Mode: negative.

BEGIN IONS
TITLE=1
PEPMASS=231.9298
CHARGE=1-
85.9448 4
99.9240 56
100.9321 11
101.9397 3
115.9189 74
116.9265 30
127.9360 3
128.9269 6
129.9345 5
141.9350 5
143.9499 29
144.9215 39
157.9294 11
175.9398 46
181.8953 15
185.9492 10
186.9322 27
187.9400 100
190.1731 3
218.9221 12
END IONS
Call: Reads as inorganic or metal-containing ion. Confidence 0.80. Eluted at 1311 s. Collision energy 25.

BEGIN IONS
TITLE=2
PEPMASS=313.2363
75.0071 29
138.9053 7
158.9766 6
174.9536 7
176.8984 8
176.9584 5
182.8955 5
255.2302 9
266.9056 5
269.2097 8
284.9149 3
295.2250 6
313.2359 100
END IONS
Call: Likely formula C18H34O4 ([M-H]-, ion C18H33O4-). Eluted at 1312 s. Collision energy 25.

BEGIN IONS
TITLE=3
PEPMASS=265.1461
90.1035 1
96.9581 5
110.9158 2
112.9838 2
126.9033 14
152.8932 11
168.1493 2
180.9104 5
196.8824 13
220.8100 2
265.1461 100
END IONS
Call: Reads as inorganic or metal-containing ion. Confidence 0.80. Eluted at 1312 s. Collision energy 25.

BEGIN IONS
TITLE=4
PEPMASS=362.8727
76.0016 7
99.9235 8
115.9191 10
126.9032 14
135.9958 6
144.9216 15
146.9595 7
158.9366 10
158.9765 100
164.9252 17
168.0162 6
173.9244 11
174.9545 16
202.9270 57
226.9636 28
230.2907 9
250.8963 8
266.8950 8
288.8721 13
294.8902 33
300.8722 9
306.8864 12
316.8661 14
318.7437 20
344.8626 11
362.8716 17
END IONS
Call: Reads as inorganic or metal-containing ion. Confidence 0.80. Eluted at 1312 s. Collision energy 25.

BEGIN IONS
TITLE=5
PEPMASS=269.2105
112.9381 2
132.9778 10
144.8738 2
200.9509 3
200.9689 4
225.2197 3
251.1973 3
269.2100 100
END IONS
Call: Tentative composition C16H29O3-. This scan alone may not settle the call. Eluted at 1312 s. Collision energy 25.

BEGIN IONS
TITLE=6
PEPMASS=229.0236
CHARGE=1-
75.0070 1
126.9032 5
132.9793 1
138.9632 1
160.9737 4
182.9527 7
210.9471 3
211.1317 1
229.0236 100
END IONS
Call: Reads as inorganic or metal-containing ion. Confidence 0.80. Eluted at 1312 s. Collision energy 25.

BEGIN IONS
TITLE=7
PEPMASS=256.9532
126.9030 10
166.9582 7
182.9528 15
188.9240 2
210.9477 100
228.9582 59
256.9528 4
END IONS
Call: Reads as inorganic or metal-containing ion. Confidence 0.80. Eluted at 1313 s. Collision energy 25.

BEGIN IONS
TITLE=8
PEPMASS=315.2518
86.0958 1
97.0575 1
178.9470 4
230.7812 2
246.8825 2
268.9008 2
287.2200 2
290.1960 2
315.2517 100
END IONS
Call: Tentative composition C18H35O4-. This scan alone may not settle the call. Eluted at 1313 s. Collision energy 25.

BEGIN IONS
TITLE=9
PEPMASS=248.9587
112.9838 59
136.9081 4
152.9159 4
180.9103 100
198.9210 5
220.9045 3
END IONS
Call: Reads as inorganic or metal-containing ion. Confidence 0.80. The spectrum may be mixed. Eluted at 1313 s. Collision energy 25.

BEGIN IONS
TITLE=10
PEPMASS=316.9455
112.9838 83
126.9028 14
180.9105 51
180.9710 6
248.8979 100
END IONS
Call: Reads as inorganic or metal-containing ion. Confidence 0.80. The spectrum may be mixed. Eluted at 1313 s. Collision energy 25.

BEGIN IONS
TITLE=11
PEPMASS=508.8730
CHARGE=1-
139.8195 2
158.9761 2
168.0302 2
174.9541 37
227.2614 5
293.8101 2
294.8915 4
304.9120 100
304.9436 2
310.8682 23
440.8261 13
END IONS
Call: Reads as inorganic or metal-containing ion. Confidence 0.80. Eluted at 1314 s. Collision energy 25.

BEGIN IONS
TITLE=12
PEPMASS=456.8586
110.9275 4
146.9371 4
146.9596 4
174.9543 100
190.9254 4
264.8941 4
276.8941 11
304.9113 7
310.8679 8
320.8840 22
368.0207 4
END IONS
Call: Reads as inorganic or metal-containing ion. Confidence 0.80. Eluted at 1314 s. Collision energy 25.

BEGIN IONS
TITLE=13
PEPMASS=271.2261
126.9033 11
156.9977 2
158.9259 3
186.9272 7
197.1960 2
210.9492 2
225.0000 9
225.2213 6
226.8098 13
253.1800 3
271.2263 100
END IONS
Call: Tentative composition C16H31O3-. Eluted at 1314 s. Collision energy 25.

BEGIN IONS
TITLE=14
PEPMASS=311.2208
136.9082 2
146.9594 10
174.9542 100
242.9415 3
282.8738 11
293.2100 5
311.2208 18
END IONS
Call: Tentative composition C18H31O4-. The call may need more than this one scan. Some main peaks are unassigned, so the spectrum may be mixed. The spectrum may be mixed. Eluted at 1314 s. Collision energy 25.

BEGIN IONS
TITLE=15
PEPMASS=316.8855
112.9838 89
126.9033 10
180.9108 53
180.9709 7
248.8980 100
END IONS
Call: Reads as inorganic or metal-containing ion. Confidence 0.80. The spectrum may be mixed. Eluted at 1315 s. Collision energy 25.

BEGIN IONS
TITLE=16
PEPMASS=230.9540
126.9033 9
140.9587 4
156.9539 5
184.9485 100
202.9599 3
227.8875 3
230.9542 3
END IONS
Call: Reads as inorganic or metal-containing ion. Confidence 0.80. Eluted at 1315 s. Collision energy 25.

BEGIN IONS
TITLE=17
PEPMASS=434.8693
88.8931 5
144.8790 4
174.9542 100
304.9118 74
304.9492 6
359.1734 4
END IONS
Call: Reads as inorganic or metal-containing ion. This scan alone may not settle the call. Confidence 0.78. Eluted at 1315 s. Collision energy 25.

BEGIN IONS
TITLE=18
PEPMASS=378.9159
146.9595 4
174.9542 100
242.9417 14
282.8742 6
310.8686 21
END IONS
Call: Reads as inorganic or metal-containing ion. Confidence 0.80. Eluted at 1315 s. Collision energy 25.

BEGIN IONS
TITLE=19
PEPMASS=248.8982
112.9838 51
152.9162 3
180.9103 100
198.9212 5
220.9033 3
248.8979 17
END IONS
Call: Reads as inorganic or metal-containing ion. Confidence 0.80. The spectrum may be mixed. Eluted at 1315 s. Collision energy 25.

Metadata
Organism or sample type: Mus musculus
Mass spectrometer: Thermo Q Exactive Plus Orbitrap
Treatment: normal diet
Genotype: LBP overexpression knock-in (LBP KI/KI)
Material: liver
Method: negative mode, reversed phase C18
Time: 16 weeks
Sample: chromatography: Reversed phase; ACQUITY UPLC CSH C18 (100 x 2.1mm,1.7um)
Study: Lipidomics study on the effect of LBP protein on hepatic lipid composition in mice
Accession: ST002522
